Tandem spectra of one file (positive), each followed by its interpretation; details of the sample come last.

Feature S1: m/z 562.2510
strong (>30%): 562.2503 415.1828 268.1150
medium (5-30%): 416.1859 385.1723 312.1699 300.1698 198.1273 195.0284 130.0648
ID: Small ions: 130.0648 C9H8N+. Possible markers: 130.0648 (indole methylene). Tentative formulas, best first: C29H37N3NaO7+ (97% of fragment height). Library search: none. tR 277 s.

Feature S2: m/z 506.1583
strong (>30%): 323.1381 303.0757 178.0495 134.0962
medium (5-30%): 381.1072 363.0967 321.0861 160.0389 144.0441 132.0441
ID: Small ions: 134.0962 C9H12N+. Tentative formulas, best first: C23H28N3O8S+ (96% of fragment height). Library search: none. tR 279 s.

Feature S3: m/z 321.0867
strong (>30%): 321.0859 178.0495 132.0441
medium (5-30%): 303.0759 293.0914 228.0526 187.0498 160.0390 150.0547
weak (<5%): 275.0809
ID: Ion C18H13N2O4+, likely [M+H]+ of C18H12N2O4; structure open. (p = 0.86). tR 283 s.
Fragment ions: 132.0441 C8H6NO+; 150.0547 C8H8NO2+; 160.0390 C9H6NO2+; 178.0495 C9H8NO3+; 187.0498 C10H7N2O2+; 275.0809 C17H11N2O2+ loss of CH2O2; 293.0914 C17H13N2O3+ loss of CO; 303.0759 C18H11N2O3+ loss of H2O; 321.0859 C18H13N2O4+ precursor

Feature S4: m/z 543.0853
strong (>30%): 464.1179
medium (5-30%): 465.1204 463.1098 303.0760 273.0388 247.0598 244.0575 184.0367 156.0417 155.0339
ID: Small ions: 155.0339 C7H7O4+. Formula: undetermined. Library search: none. tR 287 s.

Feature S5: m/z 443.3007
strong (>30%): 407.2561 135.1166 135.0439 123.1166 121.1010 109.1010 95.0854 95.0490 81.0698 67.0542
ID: Small ions: 135.1166 C10H15+, 123.1166 C9H15+, 121.1010 C9H13+, 109.1010 C8H13+, 95.0854 C7H11+, 95.0490 C6H7O+, 81.0698 C6H9+, 67.0542 C5H7+. Tentative formulas, best first: C25H39N4O3+ (96% of fragment height). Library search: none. tR 287 s.

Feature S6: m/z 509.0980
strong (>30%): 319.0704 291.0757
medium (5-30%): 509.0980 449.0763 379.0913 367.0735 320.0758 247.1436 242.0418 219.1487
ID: Tentative composition C21H17N8O6S+. (p = 0.57). tR 293 s.
Fragment ions: 449.0763 C19H13N8O4S+ loss of C2H4O2; 509.0980 C21H17N8O6S+ precursor

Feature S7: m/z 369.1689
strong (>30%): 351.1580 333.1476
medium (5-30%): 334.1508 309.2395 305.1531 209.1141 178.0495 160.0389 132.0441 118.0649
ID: Ion C22H25O5+, likely [M+H]+ of C22H24O5; structure open. (p = 0.80). tR 295 s.
Fragment ions: 305.1531 C21H21O2+ loss of CH2O2 + H2O; 333.1476 C22H21O3+ loss of 2 H2O; 351.1580 C22H23O4+ loss of H2O

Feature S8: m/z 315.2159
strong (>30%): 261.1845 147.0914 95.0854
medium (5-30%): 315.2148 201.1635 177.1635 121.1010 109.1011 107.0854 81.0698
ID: Ion C17H31O5+, likely [M+H]+ of C17H30O5; structure open. (p = 0.84). tR 295 s.
Fragment ions: 81.0698 C6H9+; 95.0854 C7H11+; 107.0854 C8H11+; 109.1011 C8H13+; 121.1010 C9H13+; 177.1635 C13H21+; 201.1635 C15H21+; 261.1845 C17H25O2+ loss of 3 H2O; 315.2148 C17H31O5+ precursor

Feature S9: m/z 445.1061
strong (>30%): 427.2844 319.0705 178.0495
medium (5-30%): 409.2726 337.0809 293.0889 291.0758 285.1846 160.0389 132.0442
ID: Formula: undetermined. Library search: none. tR 297 s.

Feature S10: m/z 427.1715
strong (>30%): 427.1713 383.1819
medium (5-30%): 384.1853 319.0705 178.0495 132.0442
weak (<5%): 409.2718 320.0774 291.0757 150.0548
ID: Tentative composition C22H28NaO7+. (p = 0.65). tR 299 s.
Fragment ions: 383.1819 C21H28NaO5+ loss of CO2; 427.1713 C22H28NaO7+ precursor

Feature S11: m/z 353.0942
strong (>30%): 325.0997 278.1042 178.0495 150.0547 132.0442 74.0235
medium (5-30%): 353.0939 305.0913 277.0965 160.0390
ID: Losses from the precursor: CO to 325.0997, CH4S to 305.0913. Tentative formulas, best first: C19H17N2O3S+ (94% of fragment height). The first would be C19H16N2O3S as [M+H]+. If C19H17N2O3S+: main product ions: 325.0997 C18H17N2O2S+, 305.0913 C18H13N2O3+, 277.0965 C17H13N2O2+, 178.0495 C9H8NO3+, 160.0390 C9H6NO2+, 150.0547 C8H8NO2+, 132.0442 C8H6NO+, 74.0235 C2H4NO2+. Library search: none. tR 299 s.

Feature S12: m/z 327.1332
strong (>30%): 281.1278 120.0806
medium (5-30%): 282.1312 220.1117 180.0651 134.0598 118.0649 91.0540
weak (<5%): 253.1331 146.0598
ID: [M+H]+ of C18H18N2O4; best candidate, uncertain: (2-(hydroxyimino)-3-phenylpropanoyl)-phenylalanine, O=C(NC(Cc1ccccc1)C(=O)O)C(Cc1ccccc1)=NO. (p = 0.67). tR 301 s.
Fragment ions: 91.0540 C7H7+; 118.0649 C8H8N+; 120.0806 C8H10N+; 134.0598 C8H8NO+; 146.0598 C9H8NO+; 180.0651 C9H10NO3+; 220.1117 C16H14N+; 281.1278 C17H17N2O2+ loss of CH2O2
Chance of each structure for C18H18N2O4 [M+H]+: (2-(hydroxyimino)-3-phenylpropanoyl)-phenylalanine, O=C(NC(Cc1ccccc1)C(=O)O)C(Cc1ccccc1)=NO (67%); other (33%)

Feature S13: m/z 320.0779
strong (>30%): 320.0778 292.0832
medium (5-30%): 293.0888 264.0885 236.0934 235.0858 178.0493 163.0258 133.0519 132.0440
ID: Losses from the precursor: CO to 292.0832. Tentative formulas, best first: C15H15ClN3O3+ (93% of fragment height). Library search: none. tR 304 s.

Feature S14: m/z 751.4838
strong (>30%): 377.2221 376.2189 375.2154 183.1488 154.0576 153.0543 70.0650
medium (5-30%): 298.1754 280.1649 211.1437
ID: Small ions: 153.0543 C8H9O3+, 70.0650 C4H8N+. Possible markers: 70.0650 (proline immonium). Formula: undetermined. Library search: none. tR 304 s.

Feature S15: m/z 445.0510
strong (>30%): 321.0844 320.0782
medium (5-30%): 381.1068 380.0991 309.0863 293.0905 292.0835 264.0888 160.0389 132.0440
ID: Ion C20H17N2O6S2+, likely [M+H]+ of C20H16N2O6S2; structure open. (p = 0.78). tR 305 s.
Fragment ions: 132.0440 C8H6NO+; 160.0389 C9H6NO2+; 292.0835 C17H12N2O3+•; 293.0905 C17H13N2O3+; 309.0863 C17H13N2O4+; 320.0782 C18H12N2O4+•; 381.1068 C20H17N2O6+ loss of S2

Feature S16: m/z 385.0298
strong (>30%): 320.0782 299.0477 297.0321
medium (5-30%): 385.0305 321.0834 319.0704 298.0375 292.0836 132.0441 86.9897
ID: Tentative formulas, best first: C18H13N2O4S2+ (84% of fragment height). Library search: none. tR 305 s.

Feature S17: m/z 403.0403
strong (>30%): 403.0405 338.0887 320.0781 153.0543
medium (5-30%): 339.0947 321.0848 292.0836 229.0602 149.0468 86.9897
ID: Small ions: 153.0543 C8H9O3+. Tentative formulas, best first: C18H15N2O5S2+ (78% of fragment height). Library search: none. tR 305 s.

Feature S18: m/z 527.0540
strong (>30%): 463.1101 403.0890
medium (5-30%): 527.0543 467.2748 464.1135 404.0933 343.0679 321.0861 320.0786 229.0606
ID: [M+Na]+ of C22H20N2O8S2; a weak lead is CC(=O)OC1C=COC=C2CC34SSC5(CC6=COC=CC(OC(C)=O)C6N5C3=O)C(=O)N4C21 or something close to it. Likely class: Diazinanes. (p = 0.68). tR 305 s.
Fragment ions: 321.0861 C18H13N2O4+; 343.0679 C18H12N2NaO4+; 463.1101 C22H20N2NaO8+ loss of S2; 527.0543 C22H20N2NaO8S2+ precursor
Chance of each structure for C22H20N2O8S2 [M+Na]+: CC(=O)OC1C=COC=C2CC34SSC5(CC6=COC=CC(OC(C)=O)C6N5C3=O)C(=O)N4C21 (68%); other (32%)

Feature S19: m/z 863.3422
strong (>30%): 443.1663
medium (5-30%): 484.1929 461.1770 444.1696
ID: Ion C44H56NaO16+, likely [2M+Na]+ of C22H28O8; structure open. Another ion of the same compound would help confirm this. (p = 0.85). tR 307 s.
Fragment ions: 443.1663 C22H28NaO8+; 461.1770 C22H30NaO9+; 484.1929 C23H32O11+•

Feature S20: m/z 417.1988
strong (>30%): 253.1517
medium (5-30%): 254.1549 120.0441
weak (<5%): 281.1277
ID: Tentative composition C20H30N2NaO6+. (p = 0.74). tR 309 s.
Fragment ions: 120.0441 C7H6NO+; 253.1517 C11H22N2NaO3+

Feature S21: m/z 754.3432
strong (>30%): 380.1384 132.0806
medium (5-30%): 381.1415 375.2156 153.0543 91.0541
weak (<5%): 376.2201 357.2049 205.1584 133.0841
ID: Small ions: 153.0543 C8H9O3+, 132.0806 C9H10N+, 91.0541 C7H7+. Possible markers: 91.0541 (benzyl or tropylium). Formula: undetermined. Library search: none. tR 311 s.

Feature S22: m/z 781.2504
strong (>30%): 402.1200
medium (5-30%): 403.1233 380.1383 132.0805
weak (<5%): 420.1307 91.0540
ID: [2M+Na]+ of C24H17N3O2; best candidate, uncertain: Benzomalvin B, CN1C(=O)c2ccccc2-n2c(nc3ccccc3c2=O)C1=Cc1ccccc1. Another ion of the same compound would help confirm this. (p = 0.65). tR 311 s.
Fragment ions: 132.0805 C9H10N+; 380.1383 C24H18N3O2+; 420.1307 C24H19N3NaO3+

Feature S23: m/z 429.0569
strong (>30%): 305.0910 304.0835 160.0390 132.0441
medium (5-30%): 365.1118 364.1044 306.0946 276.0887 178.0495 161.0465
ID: Tentative formulas, best first: C20H17N2O5S2+ (91% of fragment height). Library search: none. tR 314 s.

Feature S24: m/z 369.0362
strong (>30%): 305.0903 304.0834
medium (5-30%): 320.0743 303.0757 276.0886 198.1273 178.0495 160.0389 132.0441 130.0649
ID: Tentative composition C20H10NaO6+. Another ion of the same compound would help confirm this. Some main peaks are unassigned, so the spectrum may be mixed. tR 314 s.

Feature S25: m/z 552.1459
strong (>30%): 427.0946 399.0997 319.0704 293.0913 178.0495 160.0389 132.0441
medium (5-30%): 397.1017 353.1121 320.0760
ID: [M+NH4]+ of C24H26N2O8S2; a weak lead is LL-S 88beta, CSC12CC3=COC=CC(OC(C)=O)C3N1C(=O)C1(SC)CC3=COC=CC(OC(C)=O)C3N1C2=O or something close to it. Likely class: Carboxylic acids and derivatives. (p = 0.51). tR 316 s.
Fragment ions: 132.0441 C8H6NO+; 160.0389 C9H6NO2+; 178.0495 C9H8NO3+; 293.0913 C17H13N2O3+; 319.0704 C12H17NO7S+•; 399.0997 C20H19N2O5S+; 427.0946 C21H19N2O6S+
Chance of each structure for C24H26N2O8S2 [M+NH4]+: LL-S 88beta, CSC12CC3=COC=CC(OC(C)=O)C3N1C(=O)C1(SC)CC3=COC=CC(OC(C)=O)C3N1C2=O (26%); CSC12CC3C(=O)C=CC(OC(C)=O)C3N1C(=O)C1(SC)CC3C(=O)C=CC(OC(C)=O)C3N1C2=O (6%); other (68%)

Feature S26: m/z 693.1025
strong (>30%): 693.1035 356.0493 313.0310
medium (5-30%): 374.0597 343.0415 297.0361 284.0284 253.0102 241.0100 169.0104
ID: Tentative formulas, best first: C24H31NaO20P+ (100% of fragment height). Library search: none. tR 317 s.

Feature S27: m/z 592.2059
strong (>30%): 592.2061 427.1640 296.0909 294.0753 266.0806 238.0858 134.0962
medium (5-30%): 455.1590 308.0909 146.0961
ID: Tentative composition C29H31ClN7O5+. (p = 0.58). tR 318 s.
Fragment ions: 134.0962 C9H12N+; 146.0961 C10H12N+; 592.2061 C29H31ClN7O5+ precursor
Chance of each structure for C29H30ClN7O5 [M+H]+: CNC(=O)c1nnc(NC(=O)C2CC2)cc1Nc1cccc(C(=O)Nc2ccc(N3CCCCC3=O)c(Cl)c2)c1OC (14%); other (86%)

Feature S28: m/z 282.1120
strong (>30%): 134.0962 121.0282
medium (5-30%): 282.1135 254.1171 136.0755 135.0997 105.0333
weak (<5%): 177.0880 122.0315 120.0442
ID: Ion C17H16NO3+, likely [M+H]+ of C17H15NO3; structure open. (p = 0.72). tR 318 s.
Fragment ions: 105.0333 C7H5O+; 120.0442 C7H6NO+; 121.0282 C7H5O2+; 134.0962 C9H12N+; 136.0755 C8H10NO+; 254.1171 C16H16NO2+ loss of CO; 282.1135 C17H16NO3+ precursor

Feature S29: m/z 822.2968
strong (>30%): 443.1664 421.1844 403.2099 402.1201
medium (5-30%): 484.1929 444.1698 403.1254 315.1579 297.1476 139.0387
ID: Small ions: 139.0387 C7H7O3+. Formula: undetermined. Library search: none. tR 319 s.

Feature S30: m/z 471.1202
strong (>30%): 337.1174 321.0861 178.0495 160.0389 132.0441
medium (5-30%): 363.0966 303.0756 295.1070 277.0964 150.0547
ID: Tentative formulas, best first: C23H23N2O7S+ (97% of fragment height). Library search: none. tR 320 s.

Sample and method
Study organism: Alternaria
Mass spectrometer: Q Exactive
Study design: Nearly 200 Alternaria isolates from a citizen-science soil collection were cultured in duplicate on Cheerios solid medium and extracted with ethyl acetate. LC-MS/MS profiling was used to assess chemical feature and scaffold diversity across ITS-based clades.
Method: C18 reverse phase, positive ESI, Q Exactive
Time: 3 weeks
Material: fungal culture extract
Extract: ethyl acetate
Title: Chemical and Genetic Fungal Diversity
